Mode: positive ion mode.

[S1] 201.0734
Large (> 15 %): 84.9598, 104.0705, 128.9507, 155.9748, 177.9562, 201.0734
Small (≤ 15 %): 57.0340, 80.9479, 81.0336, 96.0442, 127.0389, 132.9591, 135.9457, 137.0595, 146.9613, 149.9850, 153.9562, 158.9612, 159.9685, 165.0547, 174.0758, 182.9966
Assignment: Reads as inorganic or metal-containing ion. A better scan would help confirm this. (p = 0.78). Retention 1.0 min.

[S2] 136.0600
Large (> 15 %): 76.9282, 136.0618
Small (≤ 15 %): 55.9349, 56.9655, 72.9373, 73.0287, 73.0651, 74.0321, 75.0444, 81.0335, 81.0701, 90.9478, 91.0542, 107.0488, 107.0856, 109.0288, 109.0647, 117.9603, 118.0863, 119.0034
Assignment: Ion formula C4H10NO4+; adduct and structure open. May be an in-source fragment. Retention 1.1 min.

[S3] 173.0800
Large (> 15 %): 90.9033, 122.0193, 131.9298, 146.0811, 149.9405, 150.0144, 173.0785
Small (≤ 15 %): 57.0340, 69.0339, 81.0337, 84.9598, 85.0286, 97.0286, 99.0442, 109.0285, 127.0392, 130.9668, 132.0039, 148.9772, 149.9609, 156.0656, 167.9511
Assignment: Tentative composition C8H13O4+. A better scan would help confirm this. Much of the strong signal is not assigned to this ion. Retention 1.1 min.

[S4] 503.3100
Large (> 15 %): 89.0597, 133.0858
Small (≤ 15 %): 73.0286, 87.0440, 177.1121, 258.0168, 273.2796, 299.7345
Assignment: Low-mass fragments fit 89.0597 C4H9O2+, 87.0440 C4H7O2+, 73.0286 C3H5O2+. Tentative formulas, best first: C28H43N2O6+ (score 0.20, explains 90%). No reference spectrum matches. Retention 1.1 min.

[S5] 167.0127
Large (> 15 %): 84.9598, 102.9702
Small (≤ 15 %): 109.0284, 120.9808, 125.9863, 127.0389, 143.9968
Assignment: Likely calcium adduct ion: CaC5H7N2O2+. (p = 0.61). Retention 1.2 min.

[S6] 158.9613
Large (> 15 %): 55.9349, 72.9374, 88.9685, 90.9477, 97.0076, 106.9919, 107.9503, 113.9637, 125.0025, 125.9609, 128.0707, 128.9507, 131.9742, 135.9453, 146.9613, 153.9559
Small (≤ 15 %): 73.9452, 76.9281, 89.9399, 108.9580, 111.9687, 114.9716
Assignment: Reads as inorganic or metal-containing ion. (p = 0.80). Retention 1.2 min.

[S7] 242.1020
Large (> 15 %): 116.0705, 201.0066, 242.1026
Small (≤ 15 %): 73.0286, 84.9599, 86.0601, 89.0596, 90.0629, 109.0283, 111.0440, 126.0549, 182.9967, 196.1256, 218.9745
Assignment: Tentative composition C11H16NO5+. (p = 0.69). Retention 1.2 min.
Assigned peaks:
  242.1026 = precursor
  126.0549 = C6H8NO2+ loss of C5H8O3
  116.0705 = C5H10NO2+ loss of C6H6O3
  111.0440 = C6H7O2+ loss of C5H9NO3
  109.0283 = C6H5O2+ loss of C5H11NO3
  89.0596 = C4H9O2+ loss of C7H7NO3
  86.0601 = C4H8NO+ loss of C7H8O4
  73.0286 = C3H5O2+ loss of C8H11NO3

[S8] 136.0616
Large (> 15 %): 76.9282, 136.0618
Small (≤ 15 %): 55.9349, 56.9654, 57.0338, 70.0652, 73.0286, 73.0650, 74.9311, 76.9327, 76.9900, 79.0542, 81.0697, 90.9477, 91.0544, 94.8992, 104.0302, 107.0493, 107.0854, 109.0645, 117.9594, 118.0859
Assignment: Tentative composition C5H6N5+. A better scan would help confirm this. Retention 1.2 min.

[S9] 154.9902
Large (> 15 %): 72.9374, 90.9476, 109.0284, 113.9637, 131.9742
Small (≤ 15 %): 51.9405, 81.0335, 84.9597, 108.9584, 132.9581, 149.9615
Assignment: Reads as inorganic or metal-containing ion. (p = 0.80). Retention 1.2 min.

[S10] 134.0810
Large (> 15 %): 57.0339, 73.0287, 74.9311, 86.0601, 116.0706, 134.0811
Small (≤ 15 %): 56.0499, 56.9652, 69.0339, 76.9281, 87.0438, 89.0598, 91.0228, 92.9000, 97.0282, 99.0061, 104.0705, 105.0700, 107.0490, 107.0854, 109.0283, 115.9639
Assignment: Ion formula C5H12NO3+; adduct and structure open. (p = 0.99). Retention 1.2 min.
Assigned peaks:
  134.0811 = precursor
  116.0706 = C5H10NO2+ loss of H2O
  104.0705 = C4H10NO2+ loss of CH2O
  89.0598 = C4H9O2+ loss of CH3NO
  87.0438 = C4H7O2+ loss of CH5NO
  86.0601 = C4H8NO+ loss of CH4O2
  73.0287 = C3H5O2+ loss of C2H7NO
  69.0339 = C4H5O+ loss of CH7NO2
  57.0339 = C3H5O+ loss of C2H7NO2
  56.0499 = C3H6N+ loss of C2H6O3

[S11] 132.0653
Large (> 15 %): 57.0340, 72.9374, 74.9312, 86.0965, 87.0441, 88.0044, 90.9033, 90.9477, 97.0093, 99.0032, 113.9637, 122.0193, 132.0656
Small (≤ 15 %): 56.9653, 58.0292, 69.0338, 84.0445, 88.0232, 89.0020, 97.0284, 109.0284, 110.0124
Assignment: Tentative composition C5H10NO3+. Much of the strong signal is not assigned to this ion. Retention 1.3 min.

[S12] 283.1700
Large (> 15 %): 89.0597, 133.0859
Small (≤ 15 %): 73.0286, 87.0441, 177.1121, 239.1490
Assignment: Low-mass fragments fit 89.0597 C4H9O2+, 87.0441 C4H7O2+, 73.0286 C3H5O2+. No formula scored well. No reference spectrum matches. Retention 1.3 min.

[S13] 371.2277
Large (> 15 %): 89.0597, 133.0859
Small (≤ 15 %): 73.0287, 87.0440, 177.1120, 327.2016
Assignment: [M+H]+ of C16H34O9, probably Octaethylene glycol, OCCOCCOCCOCCOCCOCCOCCOCCO. Class: Organooxygen compounds. (p = 0.73). Retention 1.3 min.
Ranked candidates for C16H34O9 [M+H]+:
  Octaethylene glycol, OCCOCCOCCOCCOCCOCCOCCOCCO: 0.73
  not listed: 0.27
Assigned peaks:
  327.2016 = C14H31O8+ loss of C2H4O
  177.1120 = C8H17O4+ (*CCOCCOCCOCCO)
  89.0597 = C4H9O2+ (*CCOCCO)
  87.0440 = C4H7O2+
  73.0287 = C3H5O2+

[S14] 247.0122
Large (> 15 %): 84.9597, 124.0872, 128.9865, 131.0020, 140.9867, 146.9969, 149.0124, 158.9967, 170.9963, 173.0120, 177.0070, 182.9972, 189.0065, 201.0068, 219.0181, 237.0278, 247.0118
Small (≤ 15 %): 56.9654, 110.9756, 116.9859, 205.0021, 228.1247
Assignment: Reads as metal adduct ion. (p = 0.87). Retention 1.3 min.

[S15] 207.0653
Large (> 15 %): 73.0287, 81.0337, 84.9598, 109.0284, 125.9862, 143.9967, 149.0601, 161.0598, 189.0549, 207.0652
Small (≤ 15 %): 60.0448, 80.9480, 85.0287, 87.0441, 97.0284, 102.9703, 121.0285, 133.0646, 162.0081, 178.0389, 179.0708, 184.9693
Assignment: Ion formula C11H11O4+; adduct and structure open. A better scan would help confirm this. Much of the strong signal is not assigned to this ion. Retention 1.3 min.

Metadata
MS platform: Q Exactive
Study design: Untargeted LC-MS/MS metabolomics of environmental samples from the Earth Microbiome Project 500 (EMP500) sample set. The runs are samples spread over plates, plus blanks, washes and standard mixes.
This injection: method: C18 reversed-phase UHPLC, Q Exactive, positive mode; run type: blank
Project: EMP 500 Metabolomics
MassIVE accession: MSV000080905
